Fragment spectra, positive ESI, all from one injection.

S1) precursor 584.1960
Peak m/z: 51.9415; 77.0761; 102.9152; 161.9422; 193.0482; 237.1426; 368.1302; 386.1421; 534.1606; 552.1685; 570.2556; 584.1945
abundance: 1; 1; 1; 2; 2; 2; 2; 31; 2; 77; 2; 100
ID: Ion formula C26H34NO14+; adduct and structure open. This scan alone may not settle the call. RT 290 s.

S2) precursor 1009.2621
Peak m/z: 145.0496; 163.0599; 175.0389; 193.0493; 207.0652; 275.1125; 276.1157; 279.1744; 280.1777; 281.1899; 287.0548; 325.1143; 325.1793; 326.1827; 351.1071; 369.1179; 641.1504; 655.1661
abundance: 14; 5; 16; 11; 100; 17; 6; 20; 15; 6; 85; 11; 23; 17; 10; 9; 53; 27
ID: Ion C48H49O24+, likely [M+H]+ of C48H48O24; structure open. RT 303 s.
Peaks:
- 163.0599: C6H11O5+
- 175.0389: C10H7O3+
- 193.0493: C10H9O4+
- 207.0652: C11H11O4+
- 275.1125: C12H19O7+
- 279.1744: C20H23O+
- 281.1899: C20H25O+
- 287.0548: C15H11O6+
- 325.1143: C12H21O10+
- 325.1793: C21H25O3+
- 351.1071: C17H19O8+
- 369.1179: C17H21O9+
- 641.1504: C31H29O15+
- 655.1661: C32H31O15+

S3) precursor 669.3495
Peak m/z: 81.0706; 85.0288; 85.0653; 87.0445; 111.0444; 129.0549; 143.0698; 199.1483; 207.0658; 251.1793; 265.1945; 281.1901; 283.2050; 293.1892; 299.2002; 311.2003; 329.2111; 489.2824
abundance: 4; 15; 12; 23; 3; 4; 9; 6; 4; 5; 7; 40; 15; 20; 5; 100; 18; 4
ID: Ion C34H53O13+, likely [M+H]+ of C34H52O13; structure open. Likely class: Steroids and steroid derivatives. RT 296 s.
Peaks:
- 81.0706: C6H9+
- 85.0288: C4H5O2+
- 85.0653: C5H9O+
- 87.0445: C4H7O2+
- 143.0698: C7H11O3+
- 199.1483: C15H19+
- 251.1793: C19H23+
- 265.1945: C20H25+
- 281.1901: C20H25O+
- 283.2050: C20H27O+
- 293.1892: C21H25O+
- 299.2002: C20H27O2+
- 311.2003: C21H27O2+
- 329.2111: C21H29O3+

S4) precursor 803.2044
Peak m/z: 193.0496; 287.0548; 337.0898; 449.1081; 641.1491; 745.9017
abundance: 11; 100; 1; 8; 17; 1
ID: Ion C37H39O20+, likely [M]+ of C37H39O20; structure open. Likely class: Flavonoids. RT 295 s.
Peaks:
- 193.0496: C10H9O4+
- 287.0548: C15H11O6+
- 449.1081: C21H21O11+
- 641.1491: C31H29O15+ loss of C6H10O5
Candidates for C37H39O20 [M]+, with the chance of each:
- COc1cc(C=CC(=O)OCC2OC(Oc3cc4c(OC5OC(CO)C(O)C(O)C5O)cc(O)cc4[o+]c3-c3ccc(O)c(O)c3)C(O)C(O)C2O)cc(O)c1O (in silico): 6%
- COc1cc(C=CC(=O)OCC2OC(Oc3cc(O)cc4[o+]c(-c5ccc(O)c(O)c5)c(OC5OC(CO)C(O)C(O)C5O)cc34)C(O)C(O)C2O)cc(O)c1O (in silico): 4%
- not listed: 90%

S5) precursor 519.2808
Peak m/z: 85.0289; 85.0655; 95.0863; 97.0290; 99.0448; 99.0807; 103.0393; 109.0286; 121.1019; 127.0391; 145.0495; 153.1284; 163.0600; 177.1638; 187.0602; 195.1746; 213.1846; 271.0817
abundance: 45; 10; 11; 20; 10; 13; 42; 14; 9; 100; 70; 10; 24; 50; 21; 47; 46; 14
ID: Ion C25H43O11+, likely [M+H]+ of C25H42O11; structure open. RT 302 s.
Peaks:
- 85.0289: C4H5O2+
- 85.0655: C5H9O+
- 95.0863: C7H11+
- 97.0290: C5H5O2+
- 99.0448: C5H7O2+
- 99.0807: C6H11O+
- 103.0393: C4H7O3+
- 109.0286: C6H5O2+
- 121.1019: C9H13+
- 153.1284: C10H17O+
- 163.0600: C6H11O5+
- 177.1638: C13H21+
- 187.0602: C8H11O5+
- 195.1746: C13H23O+
- 213.1846: C13H25O2+
- 271.0817: C12H15O7+

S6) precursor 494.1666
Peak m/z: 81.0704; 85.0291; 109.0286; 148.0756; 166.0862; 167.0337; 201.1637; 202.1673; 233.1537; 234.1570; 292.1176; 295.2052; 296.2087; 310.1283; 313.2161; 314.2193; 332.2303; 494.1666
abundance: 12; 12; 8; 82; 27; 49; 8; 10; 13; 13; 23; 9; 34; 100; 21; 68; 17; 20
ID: Tentative composition C23H28NO11+. This scan alone may not settle the call. RT 293 s.
Peaks:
- 81.0704: C6H9+
- 85.0291: C4H5O2+
- 109.0286: C6H5O2+
- 166.0862: C9H12NO2+
- 167.0337: C8H7O4+
- 201.1637: C15H21+
- 233.1537: C15H21O2+
- 292.1176: C15H18NO5+
- 310.1283: C15H20NO6+ loss of C8H8O5
- 494.1666: C23H28NO11+ (precursor)

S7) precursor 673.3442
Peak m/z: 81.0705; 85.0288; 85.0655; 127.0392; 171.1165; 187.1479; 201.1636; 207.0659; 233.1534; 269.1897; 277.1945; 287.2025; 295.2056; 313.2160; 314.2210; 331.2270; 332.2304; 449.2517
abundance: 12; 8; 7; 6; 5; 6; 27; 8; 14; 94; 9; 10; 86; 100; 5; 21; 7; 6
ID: Tentative composition C33H53O14+. Likely class: Steroids and steroid derivatives. RT 294 s.
Peaks:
- 81.0705: C6H9+
- 85.0288: C4H5O2+
- 85.0655: C5H9O+
- 171.1165: C13H15+
- 187.1479: C14H19+
- 201.1636: C15H21+
- 207.0659: C11H11O4+
- 233.1534: C15H21O2+
- 269.1897: C19H25O+
- 277.1945: C21H25+
- 295.2056: C21H27O+
- 313.2160: C21H29O2+
- 331.2270: C21H31O3+
- 449.2517: C25H37O7+
Candidates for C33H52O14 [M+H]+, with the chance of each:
- CC(=O)C1CC(O)C2(O)C3CC=C4CC(OC5OC(CO)C(O)C(O)C5OC5OC(CO)C(O)C(O)C5O)CCC4(C)C3CCC12C: 12%
- not listed: 88%

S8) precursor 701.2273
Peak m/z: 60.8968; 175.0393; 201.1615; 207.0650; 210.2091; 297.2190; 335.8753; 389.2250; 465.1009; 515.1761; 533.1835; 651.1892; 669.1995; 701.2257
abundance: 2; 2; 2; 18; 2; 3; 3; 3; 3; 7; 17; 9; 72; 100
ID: Tentative composition C29H42NaO18+. RT 295 s.
Peaks:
- 207.0650: C11H11O4+
- 465.1009: C19H22NaO12+
- 533.1835: C21H34NaO14+ loss of C8H8O4
- 669.1995: C28H38NaO17+ loss of CH4O
- 701.2257: C29H42NaO18+ (precursor)

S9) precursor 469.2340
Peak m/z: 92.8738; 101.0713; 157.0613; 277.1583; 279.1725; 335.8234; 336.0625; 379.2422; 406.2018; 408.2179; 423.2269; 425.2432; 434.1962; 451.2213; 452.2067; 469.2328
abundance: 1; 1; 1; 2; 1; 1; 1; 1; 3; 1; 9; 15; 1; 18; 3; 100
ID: Neutral losses: NH3 to 452.2067, CO2 to 425.2432. Candidate ion formulas, none certain: C26H33N2O6+ 0.84; C18H37N4O8S+ 0.10. Top candidate: [M+H]+ of C26H32N2O6. Assuming C26H33N2O6+: main product ions: 452.2067 C26H30NO6+, 451.2213 C26H31N2O5+, 434.1962 C26H28NO5+, 425.2432 C25H33N2O4+, 423.2269 C25H31N2O4+, 408.2179 C25H30NO4+, 406.2018 C25H28NO4+, 277.1583 C20H21O+, 157.0613 C6H9N2O3+, 101.0713 C4H9N2O+. RT 295 s.

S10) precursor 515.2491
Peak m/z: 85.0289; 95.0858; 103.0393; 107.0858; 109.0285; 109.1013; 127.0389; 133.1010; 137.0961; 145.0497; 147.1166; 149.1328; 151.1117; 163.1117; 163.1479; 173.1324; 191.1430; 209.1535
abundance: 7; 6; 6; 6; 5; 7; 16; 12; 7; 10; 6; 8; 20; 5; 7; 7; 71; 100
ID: Ion C25H39O11+, likely [M+H]+ of C25H38O11; structure open. Likely class: Saccharolipids. RT 303 s.
Peaks:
- 85.0289: C4H5O2+
- 95.0858: C7H11+
- 103.0393: C4H7O3+
- 107.0858: C8H11+
- 109.0285: C6H5O2+
- 109.1013: C8H13+
- 133.1010: C10H13+
- 137.0961: C9H13O+
- 147.1166: C11H15+
- 149.1328: C11H17+
- 151.1117: C10H15O+
- 163.1117: C11H15O+
- 163.1479: C12H19+
- 173.1324: C13H17+
- 191.1430: C13H19O+
- 209.1535: C13H21O2+
Candidates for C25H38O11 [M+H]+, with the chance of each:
- CC1=CC(=O)CC(C)(C)C1C=CC(C)OC1OC(CO)C(O)C(OC(=O)CC(C)(O)CC(=O)O)C1O (in silico): 6%
- CC1=CC(=O)CC(C)(C)C1C=CC(C)OC1OC(COC(=O)CC(C)(O)CC(=O)O)C(O)C(O)C1O (in silico): 5%
- not listed: 89%

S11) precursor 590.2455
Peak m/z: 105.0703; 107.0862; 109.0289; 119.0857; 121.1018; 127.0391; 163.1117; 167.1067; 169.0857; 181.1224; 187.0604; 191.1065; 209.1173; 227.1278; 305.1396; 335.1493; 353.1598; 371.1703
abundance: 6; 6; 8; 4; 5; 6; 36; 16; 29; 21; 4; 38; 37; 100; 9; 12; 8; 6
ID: Ion C26H40NO14+, likely [M+NH4]+ of C26H36O14; structure open. This scan alone may not settle the call. RT 310 s.
Peaks:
- 105.0703: C8H9+
- 107.0862: C8H11+
- 109.0289: C6H5O2+
- 119.0857: C9H11+
- 121.1018: C9H13+
- 163.1117: C11H15O+
- 167.1067: C10H15O2+
- 169.0857: C9H13O3+
- 181.1224: C11H17O2+
- 187.0604: C8H11O5+
- 191.1065: C12H15O2+
- 209.1173: C12H17O3+
- 227.1278: C12H19O4+
- 305.1396: C17H21O5+
- 335.1493: C18H23O6+
- 353.1598: C18H25O7+
- 371.1703: C18H27O8+

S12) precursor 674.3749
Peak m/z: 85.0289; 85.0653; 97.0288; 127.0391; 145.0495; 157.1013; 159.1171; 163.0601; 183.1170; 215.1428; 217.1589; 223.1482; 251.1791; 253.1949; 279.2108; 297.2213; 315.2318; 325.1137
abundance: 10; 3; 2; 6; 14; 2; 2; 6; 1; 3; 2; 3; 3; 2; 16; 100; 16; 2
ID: Tentatively Carumbelloside I, CC(=O)C1CCC2(O)C3CC=C4CC(OC5OC(COC6OC(CO)C(O)C(O)C6O)C(O)C(O)C5O)CCC4(C)C3CCC12C or a related isomer (C33H52O13, [M+NH4]+). Likely class: Steroids and steroid derivatives. RT 300 s.
Peaks:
- 85.0289: C4H5O2+
- 163.0601: C6H11O5+
- 279.2108: C21H27+
- 297.2213: C21H29O+
- 315.2318: C21H31O2+
Candidates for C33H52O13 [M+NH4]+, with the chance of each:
- Carumbelloside I, CC(=O)C1CCC2(O)C3CC=C4CC(OC5OC(COC6OC(CO)C(O)C(O)C6O)C(O)C(O)C5O)CCC4(C)C3CCC12C: 19%
- CC(=O)C1CCC2(O)C3CC=C4CC(OC5OC(CO)C(OC6OC(CO)C(O)C(O)C6O)C(O)C5O)CCC4(C)C3CCC12C: 16%
- not listed: 65%

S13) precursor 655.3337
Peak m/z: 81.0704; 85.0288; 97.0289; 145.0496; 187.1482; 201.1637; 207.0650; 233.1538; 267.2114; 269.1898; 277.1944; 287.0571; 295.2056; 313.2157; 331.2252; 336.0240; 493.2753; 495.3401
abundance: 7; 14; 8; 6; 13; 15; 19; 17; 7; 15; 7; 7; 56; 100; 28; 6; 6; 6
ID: Tentative composition C33H51O13+. RT 294 s.
Peaks:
- 81.0704: C6H9+
- 85.0288: C4H5O2+
- 97.0289: C5H5O2+
- 187.1482: C14H19+
- 201.1637: C15H21+
- 207.0650: C11H11O4+
- 233.1538: C15H21O2+
- 267.2114: C20H27+
- 269.1898: C19H25O+
- 277.1944: C21H25+
- 295.2056: C21H27O+
- 313.2157: C21H29O2+

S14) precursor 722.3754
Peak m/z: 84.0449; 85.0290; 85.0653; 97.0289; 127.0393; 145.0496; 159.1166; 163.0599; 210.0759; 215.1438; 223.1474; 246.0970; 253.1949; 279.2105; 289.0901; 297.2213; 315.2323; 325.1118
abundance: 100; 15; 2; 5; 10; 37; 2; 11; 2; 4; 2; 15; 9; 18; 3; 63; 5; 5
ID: Small ions: 85.0290 C4H5O2+, 84.0449 C4H6NO+. Possible markers: 84.0449 (glutamate or glutamine fragment). Candidate ion formulas, none certain: C37H56NO13+ 0.46. RT 303 s.

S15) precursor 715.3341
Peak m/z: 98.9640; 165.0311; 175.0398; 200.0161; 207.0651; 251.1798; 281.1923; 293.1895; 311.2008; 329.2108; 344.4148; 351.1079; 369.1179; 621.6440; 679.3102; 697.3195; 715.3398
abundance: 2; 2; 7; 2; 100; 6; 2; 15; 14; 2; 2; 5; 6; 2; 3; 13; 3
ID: Candidate ion formulas, none certain: C38H51O13+ 0.42. RT 298 s.

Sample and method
Species: Huernia zebrina
MS platform: Orbitrap Fusion
Study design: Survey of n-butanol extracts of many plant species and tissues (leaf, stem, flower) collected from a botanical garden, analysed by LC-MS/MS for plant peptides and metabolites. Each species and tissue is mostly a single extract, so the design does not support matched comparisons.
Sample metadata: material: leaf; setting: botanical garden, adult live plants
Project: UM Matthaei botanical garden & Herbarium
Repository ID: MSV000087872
